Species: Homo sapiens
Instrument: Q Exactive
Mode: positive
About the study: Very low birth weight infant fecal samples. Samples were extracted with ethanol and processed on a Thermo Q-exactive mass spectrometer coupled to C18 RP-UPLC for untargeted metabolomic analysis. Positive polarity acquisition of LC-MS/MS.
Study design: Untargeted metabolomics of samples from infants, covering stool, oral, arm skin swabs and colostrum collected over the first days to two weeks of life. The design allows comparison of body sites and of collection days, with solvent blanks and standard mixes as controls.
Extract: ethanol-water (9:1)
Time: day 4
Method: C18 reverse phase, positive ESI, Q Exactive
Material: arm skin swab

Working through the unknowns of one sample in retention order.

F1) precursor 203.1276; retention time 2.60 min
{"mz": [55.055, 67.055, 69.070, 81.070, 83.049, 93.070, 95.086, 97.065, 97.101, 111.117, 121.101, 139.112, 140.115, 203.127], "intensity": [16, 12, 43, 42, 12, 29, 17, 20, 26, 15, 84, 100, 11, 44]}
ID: [M+H]+ of C10H18O4; best candidate, uncertain: Sebacic acid, O=C(O)CCCCCCCCC(=O)O.
Candidates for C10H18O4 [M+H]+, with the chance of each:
  Sebacic acid, O=C(O)CCCCCCCCC(=O)O, p=0.50
  none of these, p=0.50

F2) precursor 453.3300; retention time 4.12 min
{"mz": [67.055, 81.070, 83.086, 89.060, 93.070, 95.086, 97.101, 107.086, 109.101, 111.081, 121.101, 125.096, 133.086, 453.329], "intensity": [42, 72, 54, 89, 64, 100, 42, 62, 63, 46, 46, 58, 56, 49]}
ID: Best ion formula, uncertain: C23H46N2NaO5+. This ion alone may not settle the call.

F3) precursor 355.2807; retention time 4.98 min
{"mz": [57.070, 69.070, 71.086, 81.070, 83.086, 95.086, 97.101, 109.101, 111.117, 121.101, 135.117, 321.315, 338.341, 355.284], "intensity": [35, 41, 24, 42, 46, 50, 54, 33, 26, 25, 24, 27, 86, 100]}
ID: By mass alone: 111.117 C8H15+, 109.101 C8H13+, 97.101 C7H13+, 95.086 C7H11+, 83.086 C6H11+, 81.070 C6H9+, 69.070 C5H9+, 57.070 C4H9+.

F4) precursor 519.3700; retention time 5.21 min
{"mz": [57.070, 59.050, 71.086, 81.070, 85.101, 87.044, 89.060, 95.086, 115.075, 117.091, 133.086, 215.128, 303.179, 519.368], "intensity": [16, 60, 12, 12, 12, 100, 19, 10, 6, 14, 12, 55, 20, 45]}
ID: By mass alone: 117.091 C6H13O2+, 89.060 C4H9O2+, 87.044 C4H7O2+, 85.101 C6H13+, 81.070 C6H9+, 71.086 C5H11+, 59.050 C3H7O+, 57.070 C4H9+. Commonly read as 89.060 (polyethylene glycol unit), though other structures fit.

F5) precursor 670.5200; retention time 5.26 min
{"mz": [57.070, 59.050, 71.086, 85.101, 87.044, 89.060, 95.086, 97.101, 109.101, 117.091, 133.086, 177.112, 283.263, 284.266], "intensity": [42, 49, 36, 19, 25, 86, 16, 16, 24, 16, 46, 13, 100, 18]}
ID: By mass alone: 133.086 C6H13O3+, 109.101 C8H13+, 89.060 C4H9O2+, 87.044 C4H7O2+, 85.101 C6H13+, 71.086 C5H11+, 59.050 C3H7O+, 57.070 C4H9+. Commonly read as 133.086 (polyethylene glycol unit), 89.060 (polyethylene glycol unit), though other structures fit.

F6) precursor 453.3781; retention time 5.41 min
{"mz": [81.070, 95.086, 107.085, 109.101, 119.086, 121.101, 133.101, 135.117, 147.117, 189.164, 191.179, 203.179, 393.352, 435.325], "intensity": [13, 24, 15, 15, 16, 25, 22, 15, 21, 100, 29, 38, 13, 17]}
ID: By mass alone: 147.117 C11H15+, 135.117 C10H15+, 133.101 C10H13+, 119.086 C9H11+, 109.101 C8H13+, 107.085 C8H11+, 95.086 C7H11+, 81.070 C6H9+.

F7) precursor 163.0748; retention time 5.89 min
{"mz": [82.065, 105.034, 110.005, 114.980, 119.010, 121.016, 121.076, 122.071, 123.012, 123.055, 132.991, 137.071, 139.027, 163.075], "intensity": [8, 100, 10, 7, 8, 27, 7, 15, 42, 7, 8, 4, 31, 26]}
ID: Ion formula C10H11O2+; adduct and structure open. May be an in-source fragment.

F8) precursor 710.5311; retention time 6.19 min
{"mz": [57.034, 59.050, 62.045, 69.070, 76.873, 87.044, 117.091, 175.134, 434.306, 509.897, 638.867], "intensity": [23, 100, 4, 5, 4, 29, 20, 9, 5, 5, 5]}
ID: By mass alone: 87.044 C4H7O2+, 59.050 C3H7O+, 57.034 C3H5O+.

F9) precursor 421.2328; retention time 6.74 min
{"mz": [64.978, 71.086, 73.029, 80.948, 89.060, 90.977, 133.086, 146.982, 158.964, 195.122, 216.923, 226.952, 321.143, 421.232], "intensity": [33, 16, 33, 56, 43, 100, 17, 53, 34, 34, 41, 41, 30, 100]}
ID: Fragment formulas: 321.143 C12H27NaO6P+, 146.982 C2H5NaO4P+, 89.060 C4H9O2+, 73.029 C3H5O2+. Ion formula C18H39NaO7P+; adduct and structure open.

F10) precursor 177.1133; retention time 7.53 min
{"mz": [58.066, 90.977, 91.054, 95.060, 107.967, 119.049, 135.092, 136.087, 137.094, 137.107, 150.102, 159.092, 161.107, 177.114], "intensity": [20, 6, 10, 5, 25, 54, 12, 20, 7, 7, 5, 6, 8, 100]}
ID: Ion formula C9H13N4+; adduct and structure open.

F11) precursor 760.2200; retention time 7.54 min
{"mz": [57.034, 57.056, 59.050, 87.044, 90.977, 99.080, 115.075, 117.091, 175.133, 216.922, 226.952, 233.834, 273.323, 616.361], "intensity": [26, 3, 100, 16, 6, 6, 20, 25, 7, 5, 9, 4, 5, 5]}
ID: By mass alone: 117.091 C6H13O2+, 87.044 C4H7O2+, 59.050 C3H7O+, 57.034 C3H5O+.
